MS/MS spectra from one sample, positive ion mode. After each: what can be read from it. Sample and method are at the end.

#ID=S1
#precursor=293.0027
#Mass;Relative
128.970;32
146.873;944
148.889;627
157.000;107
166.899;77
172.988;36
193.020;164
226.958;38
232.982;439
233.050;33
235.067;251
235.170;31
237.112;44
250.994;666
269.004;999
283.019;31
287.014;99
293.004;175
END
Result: Mass differences fit C2H2O to 250.994, C2H4O2 to 232.982. Observed at 11.3 min.

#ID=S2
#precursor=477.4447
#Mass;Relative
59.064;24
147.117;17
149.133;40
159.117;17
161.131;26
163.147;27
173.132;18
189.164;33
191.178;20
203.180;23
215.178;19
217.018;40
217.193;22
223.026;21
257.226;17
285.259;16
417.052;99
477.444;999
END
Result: Low-mass fragments fit 173.132 C13H17+, 159.117 C12H15+, 149.133 C11H17+, 147.117 C11H15+. Observed at 11.9 min.

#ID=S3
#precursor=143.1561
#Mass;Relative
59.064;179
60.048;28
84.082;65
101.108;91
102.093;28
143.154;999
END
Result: C8H19N2+; most likely C8H18N2 as [M+H]+. No structure assigned. Observed at 12.9 min.

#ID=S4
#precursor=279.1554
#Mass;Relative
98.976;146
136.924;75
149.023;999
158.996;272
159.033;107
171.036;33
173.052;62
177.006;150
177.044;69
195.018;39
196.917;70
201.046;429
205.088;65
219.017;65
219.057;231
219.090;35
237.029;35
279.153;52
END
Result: Reads as calcium adduct ion (CaC10H27N2O4+). Observed at 13.4 min.

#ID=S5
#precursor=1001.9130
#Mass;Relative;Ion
59.064;35;
575.505;85;C37H67O4+
577.514;7;
601.519;122;
603.535;120;
605.549;7;
661.614;5;
685.612;93;
687.628;233;
689.643;279;
704.649;6;
713.644;106;
715.659;12;
969.880;33;
986.912;471;
1001.922;999;precursor
END
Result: Ion formula probably C63H121N2O6+. This ion alone may not settle the call. Observed at 11.3 min.

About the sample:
Species: Rattus norvegicus
Preparation in this study: Lipid extraction from supraspinatus muscle.
Setting: left shoulder
Time: 30 days after surgery
Material: supraspinatus muscle
Health: rotator cuff tear
Study: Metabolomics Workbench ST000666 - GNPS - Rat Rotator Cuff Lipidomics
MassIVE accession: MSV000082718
